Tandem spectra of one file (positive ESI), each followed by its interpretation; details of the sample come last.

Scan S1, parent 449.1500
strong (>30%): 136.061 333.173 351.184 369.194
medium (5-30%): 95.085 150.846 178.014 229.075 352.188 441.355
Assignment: Neutral losses: SO3 to 369.194. Small ions: 136.061 C5H6N5+, 95.085 C7H11+. It comes off at 4.1 min.

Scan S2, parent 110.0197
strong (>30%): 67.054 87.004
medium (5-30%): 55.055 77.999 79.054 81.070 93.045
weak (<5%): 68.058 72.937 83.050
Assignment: Unknown. It comes off at 4.1 min.

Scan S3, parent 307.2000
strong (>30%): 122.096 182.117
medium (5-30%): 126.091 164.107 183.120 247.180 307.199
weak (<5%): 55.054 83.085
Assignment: Tentative composition C17H27N2O3+. It comes off at 4.1 min.
Annotated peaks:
- 83.085 C6H11+
- 122.096 C8H12N+ (loss of C9H15NO3)
- 126.091 C7H12NO+ (loss of C10H15NO2)
- 164.107 C10H14NO+ (loss of C7H13NO2)
- 182.117 C10H16NO2+ (loss of C7H11NO)
- 247.180 C15H23N2O+ (loss of C2H4O2)
- 307.199 C17H27N2O3+ precursor

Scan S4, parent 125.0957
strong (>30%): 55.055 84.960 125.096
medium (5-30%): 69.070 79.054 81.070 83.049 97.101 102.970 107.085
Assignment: Likely formula C8H12O ([M+H]+, ion C8H13O+). It comes off at 4.1 min.

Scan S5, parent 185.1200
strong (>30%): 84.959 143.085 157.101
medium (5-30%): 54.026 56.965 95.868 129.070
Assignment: Small ions: 157.101 C12H13+, 143.085 C11H11+, 129.070 C10H9+. It comes off at 4.2 min.

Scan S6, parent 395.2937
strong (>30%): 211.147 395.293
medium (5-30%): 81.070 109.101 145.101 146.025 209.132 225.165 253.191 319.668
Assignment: Tentative composition C27H39O2+. It comes off at 4.2 min.
Structure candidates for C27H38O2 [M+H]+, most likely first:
- 6% C=C1C(=CC=C2CCCC3(C)C2CCC3C(C)C=CC=C2CC2)CC(O)CC1O
- 4% C#CCCC(C)C1CCC2C3=CC=C4CC(OC(C)=O)CCC4(C)C3CCC21C
- 4% C=C1CCC(O)CC1=CC=C1CCCC2(C)C(C(C)C=CC(O)C3CC3)=CCC12
- 4% CC(CC#CC(C)(C)O)C1=CCC2C3=CC=C4CC(O)CCC4(C)C3CCC12C
- 82% other
Annotated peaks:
- 81.070 C6H9+
- 109.101 C8H13+
- 145.101 C11H13+
- 209.132 C16H17+ (loss of C11H22O2)
- 211.147 C16H19+ (loss of C11H20O2)
- 395.293 C27H39O2+ precursor

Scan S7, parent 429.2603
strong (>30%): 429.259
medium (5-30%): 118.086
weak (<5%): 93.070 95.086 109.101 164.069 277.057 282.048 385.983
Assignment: Tentative composition C24H38NaO5+. A better scan would help confirm this. It comes off at 4.2 min.

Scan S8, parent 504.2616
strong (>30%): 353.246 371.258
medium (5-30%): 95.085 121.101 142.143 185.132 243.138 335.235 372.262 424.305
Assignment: Tentative composition C24H42NO8S+. It comes off at 4.2 min.

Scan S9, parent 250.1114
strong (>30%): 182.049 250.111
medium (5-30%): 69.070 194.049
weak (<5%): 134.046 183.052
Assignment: [M+H]+ of C11H15N5S; best candidate, uncertain: N-(3-methylbut-2-enyl)-2-methylsulfanyl-7H-purin-6-amine, CSc1nc(NCC=C(C)C)c2[nH]cnc2n1. It comes off at 4.2 min.
Structure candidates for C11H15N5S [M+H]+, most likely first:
- 62% N-(3-methylbut-2-enyl)-2-methylsulfanyl-7H-purin-6-amine, CSc1nc(NCC=C(C)C)c2[nH]cnc2n1
- 38% other
Annotated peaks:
- 69.070 C5H9+ (loss of C6H7N5S)
- 182.049 C6H8N5S+ (loss of C5H8)
- 194.049 C7H8N5S+ (loss of C4H8)
- 250.111 C11H16N5S+ precursor

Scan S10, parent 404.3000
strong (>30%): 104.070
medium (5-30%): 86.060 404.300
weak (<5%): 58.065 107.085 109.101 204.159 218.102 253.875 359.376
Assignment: Tentatively the lipid CAR 14:0;O2 (C21H41NO6, [M+H]+). A better scan would help confirm this. It comes off at 4.2 min.
Annotated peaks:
- 86.060 C4H8NO+
- 104.070 C4H10NO2+
- 404.300 C21H42NO6+ precursor

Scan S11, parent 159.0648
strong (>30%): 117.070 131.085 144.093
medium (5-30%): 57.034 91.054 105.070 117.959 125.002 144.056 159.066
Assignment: Tentative composition C7H11O4+. A better scan would help confirm this. It comes off at 4.2 min.

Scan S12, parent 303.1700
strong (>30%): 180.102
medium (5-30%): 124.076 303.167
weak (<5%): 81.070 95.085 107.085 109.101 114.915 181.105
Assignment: Tentative composition C17H23N2O3+. It comes off at 4.3 min.
Annotated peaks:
- 81.070 C6H9+
- 95.085 C7H11+
- 124.076 C7H10NO+ (loss of C10H13NO2)
- 180.102 C10H14NO2+ (loss of C7H9NO)
- 303.167 C17H23N2O3+ precursor

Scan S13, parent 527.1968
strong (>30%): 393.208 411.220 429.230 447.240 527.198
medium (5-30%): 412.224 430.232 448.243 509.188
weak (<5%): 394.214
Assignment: Neutral losses: H2O to 509.188, SO3 to 447.240. It comes off at 4.3 min.

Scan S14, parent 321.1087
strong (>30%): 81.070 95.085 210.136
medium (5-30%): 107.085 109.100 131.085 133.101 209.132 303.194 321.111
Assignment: Composition C18H18NaO4+; not identified further. This ion alone may not settle the call. It comes off at 4.3 min.
Annotated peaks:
- 81.070 C6H9+
- 95.085 C7H11+
- 107.085 C8H11+
- 109.100 C8H13+
- 131.085 C10H11+ (loss of C8H7NaO4)
- 133.101 C10H13+ (loss of C8H5NaO4)
- 209.132 C16H17+ (loss of C2HNaO4)
- 321.111 C18H18NaO4+ precursor

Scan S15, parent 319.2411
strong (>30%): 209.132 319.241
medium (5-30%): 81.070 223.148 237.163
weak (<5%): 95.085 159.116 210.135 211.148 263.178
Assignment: Tentative composition C24H31+. A better scan would help confirm this. It comes off at 4.3 min.
Annotated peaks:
- 81.070 C6H9+
- 95.085 C7H11+
- 159.116 C12H15+ (loss of C12H16)
- 209.132 C16H17+ (loss of C8H14)
- 211.148 C16H19+ (loss of C8H12)
- 223.148 C17H19+ (loss of C7H12)
- 237.163 C18H21+ (loss of C6H10)
- 319.241 C24H31+ precursor

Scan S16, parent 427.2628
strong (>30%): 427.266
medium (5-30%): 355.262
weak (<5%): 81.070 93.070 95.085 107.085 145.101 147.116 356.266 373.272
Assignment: Formula candidates: C30H35O2+, score 0.29. Small ions: 147.116 C11H15+, 145.101 C11H13+, 107.085 C8H11+, 95.085 C7H11+, 93.070 C7H9+, 81.070 C6H9+. It comes off at 4.3 min.

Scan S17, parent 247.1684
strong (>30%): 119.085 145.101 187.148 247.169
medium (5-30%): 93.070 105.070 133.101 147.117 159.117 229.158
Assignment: Neutral losses: H2O to 229.158, C2H4O2 to 187.148. Small ions: 159.117 C12H15+, 147.117 C11H15+, 145.101 C11H13+, 133.101 C10H13+, 119.085 C9H11+, 105.070 C8H9+, 93.070 C7H9+. It comes off at 4.4 min.

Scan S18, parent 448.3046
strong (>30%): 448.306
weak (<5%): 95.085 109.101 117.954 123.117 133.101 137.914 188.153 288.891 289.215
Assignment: Composition C26H42NO5+; not identified further. It comes off at 4.4 min.

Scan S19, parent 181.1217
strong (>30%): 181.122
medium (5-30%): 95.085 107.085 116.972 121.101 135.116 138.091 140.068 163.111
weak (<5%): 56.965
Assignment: Formula candidates: C11H17O2+, score 0.89. Top candidate: [M+H]+ of C11H16O2. If C11H17O2+: main product ions: 163.111 C11H15O+, 135.116 C10H15+, 121.101 C9H13+, 107.085 C8H11+, 95.085 C7H11+. Neutral losses: H2O to 163.111, CH2O2 to 135.116, C2H4O2 to 121.101. It comes off at 4.4 min.

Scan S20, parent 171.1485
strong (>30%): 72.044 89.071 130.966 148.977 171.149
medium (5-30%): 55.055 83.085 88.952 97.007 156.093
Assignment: [M+H]+ of C9H18N2O; best candidate, uncertain: 3-Cyclohexyl-1,1-dimethylurea, CN(C)C(=O)NC1CCCCC1. It comes off at 4.4 min.
Structure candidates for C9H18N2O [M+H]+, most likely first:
- 58% 3-Cyclohexyl-1,1-dimethylurea, CN(C)C(=O)NC1CCCCC1
- 42% other
Annotated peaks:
- 55.055 C4H7+ (loss of C5H12N2O)
- 72.044 C3H6NO+ (loss of C6H13N)
- 83.085 C6H11+ (loss of C3H8N2O)
- 89.071 C3H9N2O+ (loss of C6H10)
- 171.149 C9H19N2O+ precursor

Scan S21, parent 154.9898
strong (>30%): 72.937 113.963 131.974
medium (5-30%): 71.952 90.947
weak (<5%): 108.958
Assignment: Likely inorganic or metal-containing ion. It comes off at 4.5 min.

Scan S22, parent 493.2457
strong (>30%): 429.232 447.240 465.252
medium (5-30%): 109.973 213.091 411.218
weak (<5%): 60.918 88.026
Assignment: Formula candidates: C23H43O7P2+, score 0.27; C32H33N2O3+, score 0.20. Neutral losses: CO to 465.252, CH2O2 to 447.240, CH2O2 + H2O to 429.232. It comes off at 4.5 min.

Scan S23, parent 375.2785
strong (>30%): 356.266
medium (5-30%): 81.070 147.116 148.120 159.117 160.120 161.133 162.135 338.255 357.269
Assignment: Small ions: 161.133 C12H17+, 159.117 C12H15+, 147.116 C11H15+, 81.070 C6H9+. It comes off at 4.5 min.

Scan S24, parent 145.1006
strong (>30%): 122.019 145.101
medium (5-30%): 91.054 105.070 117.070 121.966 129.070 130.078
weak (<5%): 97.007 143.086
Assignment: Composition C11H13+; not identified further. It comes off at 4.5 min.
Structure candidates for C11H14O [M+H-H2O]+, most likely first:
- 7% 4-methyl-1,2,3,4-tetrahydronaphthalen-1-ol, CC1CCC(O)c2ccccc21
- 7% 1-methyl-3,4-dihydro-2H-naphthalen-1-ol, CC1(O)CCCc2ccccc21
- 3% 2,2-dimethyl-1,3-dihydroinden-1-ol, CC1(C)Cc2ccccc2C1O
- 83% other
Annotated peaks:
- 91.054 C7H7+ (loss of C4H6)
- 105.070 C8H9+ (loss of C3H4)
- 117.070 C9H9+ (loss of C2H4)
- 129.070 C10H9+ (loss of CH4)
- 130.078 C10H10+•
- 145.101 C11H13+ precursor

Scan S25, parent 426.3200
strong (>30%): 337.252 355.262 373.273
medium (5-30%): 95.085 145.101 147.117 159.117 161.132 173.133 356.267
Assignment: [M+NH4]+ of C24H40O5, probably Muricholic acid, CC(CCC(=O)O)C1CCC2C3C(O)C(O)C4CC(O)CCC4(C)C3CCC12C. Likely class: Steroids and steroid derivatives. It comes off at 4.5 min.
Structure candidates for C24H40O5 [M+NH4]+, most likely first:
- 73% Muricholic acid, CC(CCC(=O)O)C1CCC2C3C(O)C(O)C4CC(O)CCC4(C)C3CCC12C
- 5% CC(CCC(=O)O)C1CCC2C3C(O)CC4CC(O)CCC4(C)C3C(O)CC12C
- 22% other
Annotated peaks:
- 95.085 C7H11+
- 145.101 C11H13+
- 147.117 C11H15+
- 159.117 C12H15+
- 161.132 C12H17+
- 173.133 C13H17+
- 337.252 C24H33O+ (loss of H11NO4)
- 355.262 C24H35O2+ (loss of H9NO3)
- 373.273 C24H37O3+ (loss of 2 H2O + NH3)

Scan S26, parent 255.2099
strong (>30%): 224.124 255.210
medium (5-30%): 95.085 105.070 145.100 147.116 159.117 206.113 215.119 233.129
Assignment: Composition C19H27+; not identified further. A better scan would help confirm this. It comes off at 4.5 min.
Structure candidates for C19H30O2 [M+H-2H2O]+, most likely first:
- 11% Androsterone, CC12CCC3C(CCC4CC(O)CCC43C)C1CCC2=O
- 6% CC12C=CCC1C1C(O)CC3CC(O)CCC3(C)C1CC2
- 83% other
Annotated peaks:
- 95.085 C7H11+ (loss of C12H16)
- 105.070 C8H9+ (loss of C11H18)
- 145.100 C11H13+ (loss of C8H14)
- 147.116 C11H15+ (loss of C8H12)
- 159.117 C12H15+ (loss of C7H12)
- 255.210 C19H27+ precursor

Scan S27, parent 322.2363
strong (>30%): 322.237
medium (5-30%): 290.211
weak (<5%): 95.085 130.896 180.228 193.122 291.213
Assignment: Tentative composition C19H32NO3+. This ion alone may not settle the call. It comes off at 4.6 min.
Annotated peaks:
- 95.085 C7H11+
- 193.122 C12H17O2+ (loss of C7H15NO)
- 290.211 C18H28NO2+ (loss of CH4O)
- 322.237 C19H32NO3+ precursor

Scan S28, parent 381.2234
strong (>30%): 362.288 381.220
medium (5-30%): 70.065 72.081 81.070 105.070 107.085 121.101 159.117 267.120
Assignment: Small ions: 159.117 C12H15+, 121.101 C9H13+, 107.085 C8H11+, 105.070 C8H9+, 81.070 C6H9+, 72.081 C4H10N+, 70.065 C4H8N+. It comes off at 4.6 min.

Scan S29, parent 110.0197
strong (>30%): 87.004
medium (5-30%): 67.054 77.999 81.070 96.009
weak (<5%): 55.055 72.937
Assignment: No confident match or formula. It comes off at 4.6 min.

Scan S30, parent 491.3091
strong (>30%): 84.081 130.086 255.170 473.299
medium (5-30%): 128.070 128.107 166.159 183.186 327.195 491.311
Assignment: Tentative composition C27H43N2O6+. It comes off at 4.6 min.
Annotated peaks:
- 84.081 C5H10N+
- 128.070 C6H10NO2+
- 128.107 C7H14NO+
- 130.086 C6H12NO2+
- 166.159 C11H20N+
- 183.186 C11H23N2+
- 255.170 C13H23N2O3+
- 327.195 C21H27O3+ (loss of C6H16N2O3)
- 473.299 C27H41N2O5+ (loss of H2O)
- 491.311 C27H43N2O6+ precursor

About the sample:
Sample origin: Mus musculus
Mass spectrometer: Q Exactive
Preparation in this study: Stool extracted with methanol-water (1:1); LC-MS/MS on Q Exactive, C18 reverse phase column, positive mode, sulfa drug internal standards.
Sample: method: C18 reverse phase, positive mode, Q Exactive; strain: C57BL/6N; extract: methanol-water (1:1); sleep: ad libitum; latitude and longitude as deposited: 42.06 N, 87.67 W; material: stool; time: post stress; treatment: BBS (control)
Study: ONR Primary - Stool
Repository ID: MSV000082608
